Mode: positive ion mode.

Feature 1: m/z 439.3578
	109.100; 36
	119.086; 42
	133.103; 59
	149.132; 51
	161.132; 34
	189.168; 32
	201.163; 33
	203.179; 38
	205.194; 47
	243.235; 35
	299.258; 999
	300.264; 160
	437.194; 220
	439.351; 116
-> Ion formula C30H47O2+; adduct and structure open. A better scan would help confirm this. Some main peaks are unassigned, so the spectrum may be mixed. It comes off at 6.8 min.

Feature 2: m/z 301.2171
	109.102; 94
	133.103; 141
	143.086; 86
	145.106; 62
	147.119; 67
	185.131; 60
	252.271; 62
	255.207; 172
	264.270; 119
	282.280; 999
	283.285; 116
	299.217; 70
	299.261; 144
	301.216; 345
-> Ion formula probably C20H29O2+. Some main peaks are unassigned, so the spectrum may be mixed. It comes off at 6.9 min.

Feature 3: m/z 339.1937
	193.041; 49
	210.056; 46
	211.157; 65
	215.018; 62
	243.183; 54
	294.152; 49
	319.191; 70
	321.185; 902 <C20H26NaO2+ (H2O lost)>
	322.189; 104
	323.196; 49
	335.144; 54
	337.098; 56
	337.233; 475
	339.194; 999 <C20H28NaO3+ (precursor)>
-> Tentatively CC(C)(O)c1ccc2c(c1)CCC1C(C)(C(=O)O)CCCC21C (C20H28O3, [M+Na]+). It comes off at 6.9 min.
Chance of each structure for C20H28O3 [M+Na]+: CC(C)(O)c1ccc2c(c1)CCC1C(C)(C(=O)O)CCCC21C: 57%; other: 43%

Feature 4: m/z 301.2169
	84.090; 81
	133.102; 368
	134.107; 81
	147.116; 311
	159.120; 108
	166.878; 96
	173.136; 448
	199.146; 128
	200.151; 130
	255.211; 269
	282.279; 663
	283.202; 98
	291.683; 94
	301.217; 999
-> Ion formula probably C20H29O2+. It comes off at 6.8 min.

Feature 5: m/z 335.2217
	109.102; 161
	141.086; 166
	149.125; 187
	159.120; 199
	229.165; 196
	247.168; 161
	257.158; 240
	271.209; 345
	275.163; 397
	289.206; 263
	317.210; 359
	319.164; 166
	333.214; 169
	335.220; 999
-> Likely formula C20H30O4 ([M+H]+, ion C20H31O4+). It comes off at 6.6 min.

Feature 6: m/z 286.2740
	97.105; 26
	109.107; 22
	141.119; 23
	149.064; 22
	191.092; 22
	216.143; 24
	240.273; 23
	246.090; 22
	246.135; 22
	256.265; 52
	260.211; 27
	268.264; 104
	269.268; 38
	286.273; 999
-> Ion formula C17H36NO2+; adduct and structure open. It comes off at 6.8 min.

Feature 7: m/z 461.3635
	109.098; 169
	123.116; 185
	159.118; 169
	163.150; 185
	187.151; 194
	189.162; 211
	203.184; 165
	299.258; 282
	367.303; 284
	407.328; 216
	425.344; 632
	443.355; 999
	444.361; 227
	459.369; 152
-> Ion formula C29H49O4+; adduct and structure open. It comes off at 6.8 min.

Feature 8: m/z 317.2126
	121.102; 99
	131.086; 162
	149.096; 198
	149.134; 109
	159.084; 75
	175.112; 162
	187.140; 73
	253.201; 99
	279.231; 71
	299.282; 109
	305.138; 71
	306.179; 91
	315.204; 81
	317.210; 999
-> Ion formula C20H29O3+; adduct and structure open. It comes off at 6.9 min.

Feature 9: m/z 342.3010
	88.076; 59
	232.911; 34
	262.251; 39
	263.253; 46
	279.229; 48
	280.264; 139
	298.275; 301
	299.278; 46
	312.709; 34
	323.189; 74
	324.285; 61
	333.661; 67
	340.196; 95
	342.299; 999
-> Ion formula probably C20H40NO3+. It comes off at 7.0 min.

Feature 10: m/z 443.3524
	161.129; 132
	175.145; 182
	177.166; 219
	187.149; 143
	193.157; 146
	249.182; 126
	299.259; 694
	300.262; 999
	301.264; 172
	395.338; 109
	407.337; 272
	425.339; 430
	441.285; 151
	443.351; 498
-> Ion formula C29H47O3+; adduct and structure open. A better scan would help confirm this. It comes off at 6.7 min.

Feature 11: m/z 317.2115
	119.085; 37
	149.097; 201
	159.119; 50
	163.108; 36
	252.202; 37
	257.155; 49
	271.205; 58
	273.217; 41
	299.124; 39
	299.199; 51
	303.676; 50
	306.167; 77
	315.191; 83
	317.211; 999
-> Ion formula C20H29O3+; adduct and structure open. It comes off at 6.9 min.

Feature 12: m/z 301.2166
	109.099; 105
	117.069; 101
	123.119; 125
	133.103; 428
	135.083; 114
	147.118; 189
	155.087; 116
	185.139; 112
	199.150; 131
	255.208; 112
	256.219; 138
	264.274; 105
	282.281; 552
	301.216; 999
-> Ion formula probably C20H29O2+. It comes off at 6.8 min.

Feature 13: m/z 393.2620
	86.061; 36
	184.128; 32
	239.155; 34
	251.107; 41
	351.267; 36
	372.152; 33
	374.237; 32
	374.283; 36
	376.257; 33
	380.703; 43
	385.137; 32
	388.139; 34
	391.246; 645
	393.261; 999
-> Ion formula probably C21H38NaO5+. A better scan would help confirm this. It comes off at 6.9 min.

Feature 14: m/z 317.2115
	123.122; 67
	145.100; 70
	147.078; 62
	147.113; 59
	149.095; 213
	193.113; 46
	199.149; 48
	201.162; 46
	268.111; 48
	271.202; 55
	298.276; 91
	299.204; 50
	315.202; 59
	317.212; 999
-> Likely formula C20H28O3 ([M+H]+, ion C20H29O3+). It comes off at 6.9 min.

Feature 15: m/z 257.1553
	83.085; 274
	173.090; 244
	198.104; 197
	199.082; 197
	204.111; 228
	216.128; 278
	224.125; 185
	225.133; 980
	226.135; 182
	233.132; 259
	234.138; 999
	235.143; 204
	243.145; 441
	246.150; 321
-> Low-mass fragments fit 83.085 C6H11+. It comes off at 6.7 min.

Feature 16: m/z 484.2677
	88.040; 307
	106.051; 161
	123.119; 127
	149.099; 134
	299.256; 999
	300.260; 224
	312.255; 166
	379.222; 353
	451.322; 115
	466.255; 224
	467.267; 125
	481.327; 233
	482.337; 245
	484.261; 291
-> Ion formula probably C21H43NO9P+. It comes off at 6.8 min.

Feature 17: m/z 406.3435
	150.105; 20
	219.085; 17
	253.211; 16
	333.325; 292 <C22H41N2+ (C2H3NO2 lost)>
	334.333; 29
	360.338; 91 <C23H42N3+ (CH2O2 lost)>
	361.338; 28
	362.350; 76
	370.169; 17
	373.219; 18
	389.225; 17
	404.278; 19
	404.329; 18
	406.342; 999 <C24H44N3O2+ (precursor)>
-> Likely formula C24H43N3O2 ([M+H]+, ion C24H44N3O2+). A better scan would help confirm this. It comes off at 6.9 min.

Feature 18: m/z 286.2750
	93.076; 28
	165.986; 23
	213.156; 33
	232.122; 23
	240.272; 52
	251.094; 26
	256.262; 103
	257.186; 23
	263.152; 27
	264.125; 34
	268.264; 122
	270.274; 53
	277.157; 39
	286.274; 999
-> Ion formula C17H36NO2+; adduct and structure open. It comes off at 6.8 min.

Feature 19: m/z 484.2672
	106.048; 201
	155.010; 137 <C3H8O5P+>
	173.025; 135
	184.075; 217
	299.260; 999 <C18H35O3+ (C3H8NO6P lost)>
	300.262; 119
	312.256; 83 <C18H34NO3+ (C3H9O6P lost)>
	379.229; 141
	423.299; 77
	451.318; 92
	466.259; 169 <C21H41NO8P+ (H2O lost)>
	481.323; 135
	482.329; 239
	484.269; 318 <C21H43NO9P+ (precursor)>
-> A weak lead: LPS 15:0, C21H42NO9P, [M+H]+. It comes off at 6.9 min.

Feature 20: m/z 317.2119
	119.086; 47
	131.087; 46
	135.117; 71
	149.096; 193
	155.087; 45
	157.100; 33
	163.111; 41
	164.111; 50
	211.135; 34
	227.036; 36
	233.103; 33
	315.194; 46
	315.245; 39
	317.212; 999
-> Likely formula C20H28O3 ([M+H]+, ion C20H29O3+). It comes off at 6.9 min.

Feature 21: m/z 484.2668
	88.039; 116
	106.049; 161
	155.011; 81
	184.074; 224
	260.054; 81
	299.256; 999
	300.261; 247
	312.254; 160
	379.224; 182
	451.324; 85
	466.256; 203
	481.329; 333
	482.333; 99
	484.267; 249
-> Ion formula probably C21H43NO9P+. It comes off at 6.9 min.

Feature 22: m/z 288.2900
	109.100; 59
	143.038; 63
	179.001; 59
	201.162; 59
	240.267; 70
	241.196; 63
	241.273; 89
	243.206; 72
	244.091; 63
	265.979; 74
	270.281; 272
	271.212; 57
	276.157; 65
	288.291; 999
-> Ion formula C17H38NO2+; adduct and structure open. It comes off at 6.6 min.

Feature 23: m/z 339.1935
	154.066; 42
	170.045; 46
	267.087; 49
	280.234; 44
	302.132; 44
	312.203; 44
	318.976; 47
	321.184; 782 <C20H26NaO2+ (H2O lost)>
	322.187; 66
	324.283; 47
	337.169; 82
	337.239; 362
	337.276; 109
	339.193; 999 <C20H28NaO3+ (precursor)>
-> Likely formula C20H28O3 ([M+Na]+, ion C20H28NaO3+). It comes off at 6.9 min.
Chance of each structure for C20H28O3 [M+Na]+: CC(C)(O)c1ccc2c(c1)CCC1C(C)(C(=O)O)CCCC21C: 34%; CC(C)c1ccc2c(c1)C(O)CC1C(C)(C(=O)O)CCCC21C: 8%; other: 58%

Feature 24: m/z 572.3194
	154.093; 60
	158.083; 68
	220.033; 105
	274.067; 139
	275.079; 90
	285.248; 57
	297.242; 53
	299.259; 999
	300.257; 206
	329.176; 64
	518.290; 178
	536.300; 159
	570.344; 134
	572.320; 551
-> Neutral losses: 2 H2O to 536.300, 3 H2O to 518.290. It comes off at 6.7 min.

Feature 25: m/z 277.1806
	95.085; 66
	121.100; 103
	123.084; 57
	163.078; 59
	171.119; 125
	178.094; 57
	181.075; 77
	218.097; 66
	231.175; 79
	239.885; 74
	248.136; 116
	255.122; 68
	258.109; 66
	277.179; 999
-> Ion formula C17H25O3+; adduct and structure open. It comes off at 6.6 min.

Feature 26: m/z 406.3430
	121.067; 20
	122.079; 17
	137.062; 18
	234.094; 17
	333.327; 256 <C22H41N2+ (C2H3NO2 lost)>
	334.330; 27
	360.337; 104 <C23H42N3+ (CH2O2 lost)>
	361.346; 42
	362.351; 54 <C23H44N3+ (CO2 lost)>
	363.346; 21
	404.267; 20
	404.341; 24
	404.748; 20
	406.343; 999 <C24H44N3O2+ (precursor)>
-> Ion formula probably C24H44N3O2+. It comes off at 7.0 min.

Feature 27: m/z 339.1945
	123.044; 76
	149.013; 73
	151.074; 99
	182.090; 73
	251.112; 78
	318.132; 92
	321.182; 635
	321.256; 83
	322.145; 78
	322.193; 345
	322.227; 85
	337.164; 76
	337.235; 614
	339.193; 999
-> Ion formula probably C20H28NaO3+. A better scan would help confirm this. It comes off at 6.9 min.

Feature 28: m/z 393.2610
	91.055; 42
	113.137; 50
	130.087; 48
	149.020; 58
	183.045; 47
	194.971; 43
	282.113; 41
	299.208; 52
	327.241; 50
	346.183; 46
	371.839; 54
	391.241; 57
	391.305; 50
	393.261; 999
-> Ion formula probably C21H38NaO5+. A better scan would help confirm this. It comes off at 6.9 min.

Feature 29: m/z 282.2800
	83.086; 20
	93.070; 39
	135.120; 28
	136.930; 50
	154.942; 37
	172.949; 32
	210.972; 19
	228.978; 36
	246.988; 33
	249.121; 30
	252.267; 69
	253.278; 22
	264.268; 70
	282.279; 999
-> Ion formula C18H36NO+; adduct and structure open. It comes off at 6.9 min.

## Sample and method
Organism or sample type: Mus musculus
Instrument: maXis
Study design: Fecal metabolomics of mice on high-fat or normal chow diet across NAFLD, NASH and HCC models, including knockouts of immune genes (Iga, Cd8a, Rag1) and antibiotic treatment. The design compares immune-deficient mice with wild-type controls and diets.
Antibiotics: none
Time: 2-4 months
Strain: FVB
Treatment: normal chow diet
Genotype: Cd8a knockout
Material: feces
Health: FVB, CD8ko
Method: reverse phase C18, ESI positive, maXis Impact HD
Extract: ethanol-water (9:1)
Data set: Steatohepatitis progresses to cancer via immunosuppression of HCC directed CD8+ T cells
